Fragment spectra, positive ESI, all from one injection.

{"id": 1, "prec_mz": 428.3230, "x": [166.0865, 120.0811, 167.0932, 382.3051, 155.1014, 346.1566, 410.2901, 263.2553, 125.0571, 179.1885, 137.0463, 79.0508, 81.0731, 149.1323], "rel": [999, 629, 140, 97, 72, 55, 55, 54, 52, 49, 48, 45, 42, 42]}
By mass alone: 120.0811 C8H10N+. Observed at 437 s.

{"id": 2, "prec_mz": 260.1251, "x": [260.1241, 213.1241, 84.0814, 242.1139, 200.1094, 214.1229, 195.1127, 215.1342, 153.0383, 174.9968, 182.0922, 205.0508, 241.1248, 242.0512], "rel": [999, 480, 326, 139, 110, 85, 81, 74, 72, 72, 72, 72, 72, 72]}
Precursor loses H2O to 242.1139. By mass alone: 84.0814 C5H10N+. Candidate ion formulas, none certain: C10H18N3O5+ (score 0.35, explains 44%). Observed at 31 s.

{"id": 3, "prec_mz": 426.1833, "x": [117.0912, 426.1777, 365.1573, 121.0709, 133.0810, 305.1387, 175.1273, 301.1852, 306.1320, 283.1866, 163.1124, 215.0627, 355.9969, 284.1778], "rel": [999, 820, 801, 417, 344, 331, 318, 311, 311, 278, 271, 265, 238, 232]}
By mass alone: 163.1124 C11H15O+, 117.0912 C6H13O2+. Observed at 254 s.

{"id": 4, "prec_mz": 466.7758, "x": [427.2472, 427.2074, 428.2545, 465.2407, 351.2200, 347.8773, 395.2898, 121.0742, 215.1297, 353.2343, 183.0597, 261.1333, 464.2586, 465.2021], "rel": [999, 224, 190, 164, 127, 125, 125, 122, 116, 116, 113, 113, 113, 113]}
Unknown. Observed at 255 s.

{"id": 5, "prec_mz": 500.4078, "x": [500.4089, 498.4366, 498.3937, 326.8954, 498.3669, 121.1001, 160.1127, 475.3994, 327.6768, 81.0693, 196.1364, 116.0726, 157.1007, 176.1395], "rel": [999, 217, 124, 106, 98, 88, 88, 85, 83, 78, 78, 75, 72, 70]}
By mass alone: 160.1127 C11H14N+, 157.1007 C12H13+, 81.0693 C6H9+. Observed at 532 s.

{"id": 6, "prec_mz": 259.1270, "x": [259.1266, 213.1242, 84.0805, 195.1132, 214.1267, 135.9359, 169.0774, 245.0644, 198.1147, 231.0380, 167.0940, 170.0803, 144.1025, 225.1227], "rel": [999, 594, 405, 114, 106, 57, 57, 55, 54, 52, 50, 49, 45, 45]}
By mass alone: 144.1025 C7H14NO2+, 84.0805 C5H10N+. Observed at 36 s.

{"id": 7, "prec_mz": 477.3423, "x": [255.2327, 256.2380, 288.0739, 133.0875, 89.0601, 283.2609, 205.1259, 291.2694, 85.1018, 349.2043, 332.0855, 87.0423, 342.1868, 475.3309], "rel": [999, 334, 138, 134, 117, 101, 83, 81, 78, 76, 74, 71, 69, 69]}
Ion formula probably C25H49O8+. Confidence 0.58. Observed at 447 s.
Peaks:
  255.2327 C16H31O2+
  89.0601 C4H9O2+
  85.1018 C6H13+

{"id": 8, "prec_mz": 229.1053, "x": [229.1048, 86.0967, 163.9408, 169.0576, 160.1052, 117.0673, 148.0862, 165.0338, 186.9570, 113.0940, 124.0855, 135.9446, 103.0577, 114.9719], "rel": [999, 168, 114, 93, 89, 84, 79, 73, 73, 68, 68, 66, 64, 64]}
By mass alone: 86.0967 C5H12N+. Observed at 141 s.

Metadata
Species: Homo sapiens
MS platform: maXis
Study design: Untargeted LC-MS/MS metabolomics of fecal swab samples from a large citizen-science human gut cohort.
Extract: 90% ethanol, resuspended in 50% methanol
Material: feces
Clinical group: healthy
Data set: AmericanGut3K dataset
MassIVE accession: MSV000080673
